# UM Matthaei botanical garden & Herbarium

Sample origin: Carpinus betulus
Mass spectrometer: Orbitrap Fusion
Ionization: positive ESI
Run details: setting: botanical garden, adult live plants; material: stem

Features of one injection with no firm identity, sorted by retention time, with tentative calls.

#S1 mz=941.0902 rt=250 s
81.0340=15 <C5H5O+>
109.0287=20 <C6H5O2+>
127.0394=4 <C6H7O3+>
193.0133=20 <C9H5O5+>
221.0081=41
239.0183=5 <C10H7O7+>
275.0180=4
277.0344=100 <C13H9O7+>
303.0135=69
429.0481=3
449.0346=4
459.0198=4 <C20H11O13+>
477.0302=24 <C20H13O14+>
621.0748=5 <C26H21O18+>
Call: Tentative composition C40H29O27+. Class: Tannins.

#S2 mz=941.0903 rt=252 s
81.0342=14 <C5H5O+>
109.0288=19 <C6H5O2+>
127.0392=4 <C6H7O3+>
193.0132=14 <C9H5O5+>
221.0082=35
239.0188=6 <C10H7O7+>
275.0182=7 <C13H7O7+>
277.0344=100 <C13H9O7+>
303.0139=75
447.0582=5 <C20H15O12+>
449.0318=5
459.0185=7 <C20H11O13+>
477.0316=22 <C20H13O14+>
621.0759=7
Call: Tentative composition C40H29O27+. Class: Tannins.

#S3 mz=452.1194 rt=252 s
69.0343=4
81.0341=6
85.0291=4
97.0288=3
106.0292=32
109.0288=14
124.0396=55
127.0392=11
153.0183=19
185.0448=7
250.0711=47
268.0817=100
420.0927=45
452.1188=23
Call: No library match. Candidate ion formulas, none certain: C20H22NO11+, score 0.83; C21H26NO6S2+, score 0.09. Top candidate: [M+NH4]+ of C20H18O11. Assuming C20H22NO11+: fragment formulas: 420.0927 C19H18NO10+, 268.0817 C12H14NO6+, 250.0711 C12H12NO5+, 185.0448 C8H9O5+, 153.0183 C7H5O4+, 127.0392 C6H7O3+, 109.0288 C6H5O2+, 85.0291 C4H5O2+, 81.0341 C5H5O+. Neutral losses: CH4O to 420.0927.

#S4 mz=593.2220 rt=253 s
135.1814=2
153.0181=13 <C7H5O4+>
158.9919=1 <C5H3O6+>
201.0375=5 <C6H10NaO6+>
203.0524=16 <C6H12NaO6+>
214.2681=1
234.0861=10 <C11H15NaO4+•>
235.0937=9 <C11H16NaO4+>
249.8987=1
285.0754=6 <C16H13O5+>
334.0681=2 <C16H14O8+•>
383.1468=15 <C20H24NaO6+>
413.1573=2 <C21H26NaO7+>
593.2206=100 <C27H38NaO13+ (precursor)>
Call: [M+Na]+ of C27H38O13; a weak lead is Rourinoside, COc1cc(C(OC2OC(CO)C(O)C(O)C2O)C(CO)Oc2c(OC)cc(CCCO)cc2OC)ccc1O or something close to it. Class: Lignan glycosides.
Chance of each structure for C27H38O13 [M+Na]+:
Rourinoside, COc1cc(C(OC2OC(CO)C(O)C(O)C2O)C(CO)Oc2c(OC)cc(CCCO)cc2OC)ccc1O (42%)
other (58%)

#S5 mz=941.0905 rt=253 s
81.0341=15 <C5H5O+>
109.0287=19 <C6H5O2+>
127.0392=7 <C6H7O3+>
153.0189=4 <C7H5O4+>
193.0135=18 <C9H5O5+>
221.0080=38
239.0187=6 <C10H7O7+>
275.0192=6 <C13H7O7+>
277.0345=100 <C13H9O7+>
303.0136=70
449.0340=7 <C19H13O13+>
459.0195=7 <C20H11O13+>
477.0301=20 <C20H13O14+>
621.0714=5 <C26H21O18+>
Call: Tentative composition C40H29O27+. Class: Tannins.

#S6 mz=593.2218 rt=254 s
113.0212=1 <C3H6NaO3+>
153.0183=5 <C7H5O4+>
185.0425=1 <C6H10NaO5+>
201.0371=4 <C6H10NaO6+>
203.0528=21 <C6H12NaO6+>
234.0863=12 <C11H15NaO4+•>
235.0943=8 <C11H16NaO4+>
285.0764=3 <C16H13O5+>
381.1164=1
383.1468=13 <C20H24NaO6+>
413.1569=2 <C21H26NaO7+>
431.1660=1 <C21H28NaO8+>
461.4987=1
593.2209=100 <C27H38NaO13+ (precursor)>
Call: [M+Na]+ of C27H38O13; a weak lead is Rourinoside, COc1cc(C(OC2OC(CO)C(O)C(O)C2O)C(CO)Oc2c(OC)cc(CCCO)cc2OC)ccc1O or something close to it. Class: Lignan glycosides.
Chance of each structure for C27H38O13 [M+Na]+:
Rourinoside, COc1cc(C(OC2OC(CO)C(O)C(O)C2O)C(CO)Oc2c(OC)cc(CCCO)cc2OC)ccc1O (42%)
other (58%)

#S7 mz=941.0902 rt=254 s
81.0342=15 <C5H5O+>
109.0288=22 <C6H5O2+>
127.0392=6 <C6H7O3+>
193.0137=17 <C9H5O5+>
221.0081=47
239.0170=4
267.0132=4 <C11H7O8+>
275.0193=8 <C13H7O7+>
277.0346=100 <C13H9O7+>
303.0138=82
449.0374=7 <C19H13O13+>
459.0246=8 <C13H15O18+>
477.0313=25 <C20H13O14+>
621.0748=6 <C26H21O18+>
Call: Tentative composition C40H29O27+. Class: Tannins.

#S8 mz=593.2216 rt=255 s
113.0213=1
153.0185=1
185.0422=1 <C6H10NaO5+>
201.0370=4 <C6H10NaO6+>
202.0605=1
203.0527=26 <C6H12NaO6+>
211.0965=1
234.0864=13 <C11H15NaO4+•>
235.0941=7 <C11H16NaO4+>
381.1153=2 <C16H22NaO9+>
383.1466=14 <C20H24NaO6+>
413.1574=3 <C21H26NaO7+>
431.1676=1
593.2207=100 <C27H38NaO13+ (precursor)>
Call: [M+Na]+ of C27H38O13; a weak lead is Rourinoside, COc1cc(C(OC2OC(CO)C(O)C(O)C2O)C(CO)Oc2c(OC)cc(CCCO)cc2OC)ccc1O or something close to it. Class: Lignan glycosides.
Chance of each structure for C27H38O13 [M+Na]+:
Rourinoside, COc1cc(C(OC2OC(CO)C(O)C(O)C2O)C(CO)Oc2c(OC)cc(CCCO)cc2OC)ccc1O (42%)
other (58%)

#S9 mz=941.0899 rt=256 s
81.0342=15 <C5H5O+>
109.0288=21 <C6H5O2+>
127.0389=8 <C6H7O3+>
167.0340=5 <C8H7O4+>
193.0135=18 <C9H5O5+>
221.0084=45
239.0178=5 <C10H7O7+>
275.0186=6 <C13H7O7+>
277.0344=100 <C13H9O7+>
303.0136=70
449.0352=7 <C19H13O13+>
459.0209=5 <C20H11O13+>
477.0311=25 <C20H13O14+>
621.0744=4 <C26H21O18+>
Call: Tentative composition C40H29O27+. Class: Tannins.

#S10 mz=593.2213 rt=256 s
113.0213=1
185.0427=1
201.0371=4 <C6H10NaO6+>
202.0604=1
203.0527=24 <C6H12NaO6+>
211.0977=1
234.0864=12 <C11H15NaO4+•>
235.0940=7 <C11H16NaO4+>
381.1157=1 <C16H22NaO9+>
383.1466=13 <C20H24NaO6+>
399.1406=1
413.1578=3 <C21H26NaO7+>
431.1685=1
593.2208=100 <C27H38NaO13+ (precursor)>
Call: [M+Na]+ of C27H38O13; a weak lead is Rourinoside, COc1cc(C(OC2OC(CO)C(O)C(O)C2O)C(CO)Oc2c(OC)cc(CCCO)cc2OC)ccc1O or something close to it. Class: Lignan glycosides.
Chance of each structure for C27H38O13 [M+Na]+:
Rourinoside, COc1cc(C(OC2OC(CO)C(O)C(O)C2O)C(CO)Oc2c(OC)cc(CCCO)cc2OC)ccc1O (42%)
other (58%)

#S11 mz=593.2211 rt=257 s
113.0212=1 <C3H6NaO3+>
201.0370=5 <C6H10NaO6+>
202.0605=1
203.0527=22 <C6H12NaO6+>
211.0950=1 <C9H16NaO4+>
234.0862=11 <C11H15NaO4+•>
235.0944=7 <C11H16NaO4+>
285.0757=1 <C16H13O5+>
381.1171=1
383.1467=12 <C20H24NaO6+>
396.1381=1
413.1574=2 <C21H26NaO7+>
431.1661=1 <C21H28NaO8+>
593.2208=100 <C27H38NaO13+ (precursor)>
Call: [M+Na]+ of C27H38O13; a weak lead is Rourinoside, COc1cc(C(OC2OC(CO)C(O)C(O)C2O)C(CO)Oc2c(OC)cc(CCCO)cc2OC)ccc1O or something close to it. Class: Lignan glycosides.
Chance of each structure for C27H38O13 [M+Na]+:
Rourinoside, COc1cc(C(OC2OC(CO)C(O)C(O)C2O)C(CO)Oc2c(OC)cc(CCCO)cc2OC)ccc1O (42%)
other (58%)

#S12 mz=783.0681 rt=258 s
69.0343=14 <C4H5O+>
81.0341=23 <C5H5O+>
109.0288=20 <C6H5O2+>
127.0393=10 <C6H7O3+>
153.0185=6 <C7H5O4+>
219.0284=4 <C11H7O5+>
235.0239=4 <C11H7O6+>
275.0195=5 <C13H7O7+>
277.0345=100 <C13H9O7+>
303.0137=96
319.0090=8
337.0195=41 <C14H9O10+>
463.0502=8 <C20H15O13+>
783.0641=6 <C34H23O22+ (precursor)>
Call: C34H23O22+; most likely C34H22O22 as [M+H]+. No structure assigned. Class: Tannins.

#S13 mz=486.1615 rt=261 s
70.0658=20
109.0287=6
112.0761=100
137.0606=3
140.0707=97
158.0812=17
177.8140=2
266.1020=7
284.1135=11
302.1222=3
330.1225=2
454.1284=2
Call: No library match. Candidate ion formulas, none certain: C21H28NO12+, score 0.82. Assuming C21H28NO12+: fragments: 284.1135 C13H18NO6+, 266.1020 C13H16NO5+, 158.0812 C7H12NO3+, 109.0287 C6H5O2+.

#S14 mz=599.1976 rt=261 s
107.0496=100 <C7H7O+>
249.1121=36 <C14H17O4+>
329.1020=38 <C18H17O6+>
341.1018=42 <C19H17O6+>
353.1020=57
365.1023=43
383.1129=61
395.1125=79
407.1125=63
419.1118=58 <C24H19O7+>
431.1338=67 <C22H23O9+>
449.1229=40 <C25H21O8+>
479.1347=33 <C26H23O9+>
497.1441=35 <C26H25O10+>
Call: Tentatively Phloretin + C-Hex, C-Hex, O=C(CCc1ccc(O)cc1)c1c(O)c(C2OC(CO)C(O)C(O)C2O)c(O)c(C2OC(CO)C(O)C(O)C2O)c1O (C27H34O15, [M+H]+). Class: Linear 1,3-diarylpropanoids.
Chance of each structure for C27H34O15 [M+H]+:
Phloretin + C-Hex, C-Hex, O=C(CCc1ccc(O)cc1)c1c(O)c(C2OC(CO)C(O)C(O)C2O)c(O)c(C2OC(CO)C(O)C(O)C2O)c1O (52%)
O=C(CCc1cc(C2OC(CO)C(O)C(O)C2O)c(O)c(C2OC(CO)C(O)C(O)C2O)c1)c1c(O)cc(O)cc1O (3%)
other (45%)

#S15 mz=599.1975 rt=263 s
107.0495=12 <C7H7O+>
249.1122=100 <C14H17O4+>
250.1155=84
267.1224=11 <C14H19O5+>
341.1015=11 <C19H17O6+>
353.1021=12
383.1125=16
395.1136=20
407.1124=17
419.1127=14 <C24H19O7+>
431.1339=23 <C22H23O9+>
449.1241=15 <C25H21O8+>
461.1349=10
497.1432=14 <C26H25O10+>
Call: Likely Phloretin + C-Hex, C-Hex, O=C(CCc1ccc(O)cc1)c1c(O)c(C2OC(CO)C(O)C(O)C2O)c(O)c(C2OC(CO)C(O)C(O)C2O)c1O or a close isomer (C27H34O15, [M+H]+). Class: Linear 1,3-diarylpropanoids.
Chance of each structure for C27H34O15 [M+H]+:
Phloretin + C-Hex, C-Hex, O=C(CCc1ccc(O)cc1)c1c(O)c(C2OC(CO)C(O)C(O)C2O)c(O)c(C2OC(CO)C(O)C(O)C2O)c1O (41%)
other (59%)

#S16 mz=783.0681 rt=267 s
69.0341=12 <C4H5O+>
81.0341=19 <C5H5O+>
109.0290=19 <C6H5O2+>
127.0392=11 <C6H7O3+>
153.0188=5 <C7H5O4+>
235.0238=9 <C11H7O6+>
275.0173=5
276.0274=5
277.0345=100 <C13H9O7+>
303.0138=88
319.0085=9
337.0190=41 <C14H9O10+>
463.0514=6 <C20H15O13+>
783.0573=8
Call: C34H23O22+; most likely C34H22O22 as [M+H]+. No structure assigned. Class: Tannins.

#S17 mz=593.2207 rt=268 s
113.0213=1 <C3H6NaO3+>
185.0422=1 <C6H10NaO5+>
201.0371=8 <C6H10NaO6+>
202.0601=1
203.0527=10 <C6H12NaO6+>
234.0863=16 <C11H15NaO4+•>
235.0942=10 <C11H16NaO4+>
381.1158=2 <C16H22NaO9+>
383.1465=15 <C20H24NaO6+>
413.1571=3 <C21H26NaO7+>
431.1671=1 <C21H28NaO8+>
593.2207=100 <C27H38NaO13+ (precursor)>
Call: [M+Na]+ of C27H38O13; a weak lead is Rourinoside, COc1cc(C(OC2OC(CO)C(O)C(O)C2O)C(CO)Oc2c(OC)cc(CCCO)cc2OC)ccc1O or something close to it. Class: Lignan glycosides.
Chance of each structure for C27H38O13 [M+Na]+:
Rourinoside, COc1cc(C(OC2OC(CO)C(O)C(O)C2O)C(CO)Oc2c(OC)cc(CCCO)cc2OC)ccc1O (42%)
other (58%)

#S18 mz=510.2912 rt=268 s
71.0498=6 <C4H7O+>
85.0290=15 <C4H5O2+>
97.0291=6 <C5H5O2+>
123.1171=9 <C9H15+>
127.0392=7 <C6H7O3+>
135.1171=7 <C10H15+>
145.0497=17 <C6H9O4+>
151.1119=32 <C10H15O+>
153.1275=100 <C10H17O+>
163.0601=7 <C6H11O5+>
169.1224=9 <C10H17O2+>
265.0728=14
313.1343=6
510.2917=19 <C23H44NO11+ (precursor)>
Call: Tentative composition C23H44NO11+.

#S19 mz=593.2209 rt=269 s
95.0109=1
112.0133=1
185.0416=1 <C6H10NaO5+>
201.0372=6 <C6H10NaO6+>
202.0603=1
203.0527=11 <C6H12NaO6+>
234.0863=14 <C11H15NaO4+•>
235.0942=11 <C11H16NaO4+>
381.1160=2 <C16H22NaO9+>
383.1467=16 <C20H24NaO6+>
413.1576=3 <C21H26NaO7+>
593.2208=100 <C27H38NaO13+ (precursor)>
Call: [M+Na]+ of C27H38O13; a weak lead is Rourinoside, COc1cc(C(OC2OC(CO)C(O)C(O)C2O)C(CO)Oc2c(OC)cc(CCCO)cc2OC)ccc1O or something close to it. Class: Lignan glycosides.
Chance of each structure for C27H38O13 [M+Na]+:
Rourinoside, COc1cc(C(OC2OC(CO)C(O)C(O)C2O)C(CO)Oc2c(OC)cc(CCCO)cc2OC)ccc1O (42%)
other (58%)

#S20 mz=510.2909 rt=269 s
71.0499=4 <C4H7O+>
85.0290=8 <C4H5O2+>
97.0289=5 <C5H5O2+>
115.0393=4 <C5H7O3+>
123.1171=4
127.0392=4 <C6H7O3+>
133.0498=6 <C5H9O4+>
135.1172=9 <C10H15+>
145.0497=9 <C6H9O4+>
151.1119=12 <C10H15O+>
153.1275=100 <C10H17O+>
169.1225=4
219.1018=4
510.2915=23 <C23H44NO11+ (precursor)>
Call: Tentative composition C23H44NO11+.

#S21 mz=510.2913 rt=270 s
71.0499=2
85.0290=4 <C4H5O2+>
87.0446=3
97.0290=5 <C5H5O2+>
115.0393=15 <C5H7O3+>
133.0497=15 <C5H9O4+>
135.1170=8 <C10H15+>
145.0495=2
153.1275=100 <C10H17O+>
265.0725=3
429.1384=4
510.2916=13 <C23H44NO11+ (precursor)>
Call: Tentative composition C23H44NO11+.

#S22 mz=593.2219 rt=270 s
82.9160=5
113.9059=4
153.0184=10 <C7H5O4+>
201.0373=10 <C6H10NaO6+>
202.0364=4
203.0520=6 <C6H12NaO6+>
234.0862=9 <C11H15NaO4+•>
235.0940=4 <C11H16NaO4+>
285.0760=28 <C16H13O5+>
377.1647=4 <C13H29O12+>
383.1474=7 <C20H24NaO6+>
447.1316=4
562.5488=4
593.2183=100 <C27H38NaO13+ (precursor)>
Call: C27H38NaO13+; most likely C27H38O13 as [M+Na]+. No structure assigned. This scan alone may not settle the call.
Chance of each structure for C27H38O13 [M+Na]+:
Rourinoside, COc1cc(C(OC2OC(CO)C(O)C(O)C2O)C(CO)Oc2c(OC)cc(CCCO)cc2OC)ccc1O (39%)
COc1cc(C(O)C(CO)Oc2c(OC)cc(CCCO)cc2OC)ccc1OC1OC(CO)C(O)C(O)C1O (3%)
other (58%)

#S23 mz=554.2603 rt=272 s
71.0499=4 <C4H7O+>
85.0290=6 <C4H5O2+>
129.0548=3
163.0604=3
201.0910=2
219.1015=3
233.1174=16 <C14H17O3+>
249.1122=100 <C14H17O4+>
251.1279=11 <C14H19O4+>
267.1223=3
Call: [M+NH4]+ of C27H36O11; a weak lead is COc1cc(C2c3c(cc(OC)c(O)c3OC)CC(CO)C2COC2OC(C)C(O)C(O)C2O)ccc1O or something close to it. Class: Lignan glycosides.

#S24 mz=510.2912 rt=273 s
71.0499=2
87.0447=3
93.0703=2
97.0290=5 <C5H5O2+>
115.0394=17 <C5H7O3+>
133.0497=15 <C5H9O4+>
135.1170=8 <C10H15+>
153.1275=100 <C10H17O+>
295.1028=2
510.2919=12 <C23H44NO11+ (precursor)>
Call: Tentative composition C23H44NO11+.

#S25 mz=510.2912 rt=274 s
71.0498=3
85.0291=4
87.0445=3
93.0705=3
97.0289=5 <C5H5O2+>
107.0857=2
115.0393=15 <C5H7O3+>
133.0498=17 <C5H9O4+>
135.1169=8 <C10H15+>
145.0499=2
153.1275=100 <C10H17O+>
219.1015=3
268.0812=3
510.2915=13 <C23H44NO11+ (precursor)>
Call: Tentative composition C23H44NO11+.

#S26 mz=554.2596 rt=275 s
71.0498=4
85.0290=6 <C4H5O2+>
129.0547=4
163.0601=2
219.1016=3
233.1172=17 <C14H17O3+>
249.1122=100 <C14H17O4+>
251.1277=10 <C14H19O4+>
267.1229=2
Call: [M+NH4]+ of C27H36O11; a weak lead is COc1cc(C2c3c(cc(OC)c(O)c3OC)CC(CO)C2COC2OC(C)C(O)C(O)C2O)ccc1O or something close to it. Class: Lignan glycosides.

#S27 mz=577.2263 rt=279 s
105.9866=1
146.1729=1
153.0176=1 <C7H5O4+>
155.1054=1
185.0423=3 <C6H10NaO5+>
187.0581=7 <C6H12NaO5+>
234.0861=10 <C11H15NaO4+•>
235.0945=5 <C11H16NaO4+>
383.1464=6 <C20H24NaO6+>
385.0732=18 <C14H18NaO11+>
403.0826=2
415.0843=12 <C15H20NaO12+>
547.1194=3
577.2260=100 <C27H38NaO12+ (precursor)>
Call: Tentative composition C27H38NaO12+.
Chance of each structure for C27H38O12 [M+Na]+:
COc1cc(C(O)C(CO)Oc2c(OC)cc(CCCO)cc2OC)ccc1OC1OC(C)C(O)C(O)C1O (16%)
COc1cc(C(O)C(CO)Oc2c(CO)cc(CCCO)cc2OC)ccc1OC1OC(C)C(O)C(O)C1O (11%)
COc1cc(C(O)C(C)Oc2c(OC)cc(CCCO)cc2OC)ccc1OC1OC(CO)C(O)C(O)C1O (in silico) (4%)
other (69%)

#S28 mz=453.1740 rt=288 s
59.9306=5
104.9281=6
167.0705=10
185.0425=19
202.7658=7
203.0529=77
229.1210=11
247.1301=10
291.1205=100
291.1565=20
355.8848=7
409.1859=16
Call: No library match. Formula: undetermined. Neutral losses: CO2 to 409.1859, C6H10O5 to 291.1205.

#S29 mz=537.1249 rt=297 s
81.0341=46 <C5H5O+>
85.0291=8 <C4H5O2+>
109.0288=64 <C6H5O2+>
127.0393=15 <C6H7O3+>
235.0238=38 <C11H7O6+>
245.0084=10
263.0192=20 <C12H7O7+>
273.0040=8
291.0139=19 <C13H7O8+>
319.0083=19
393.0820=16 <C18H17O10+>
445.0386=9
463.0426=9
537.1242=100 <C24H25O14+ (precursor)>
Call: Tentative composition C24H25O14+.
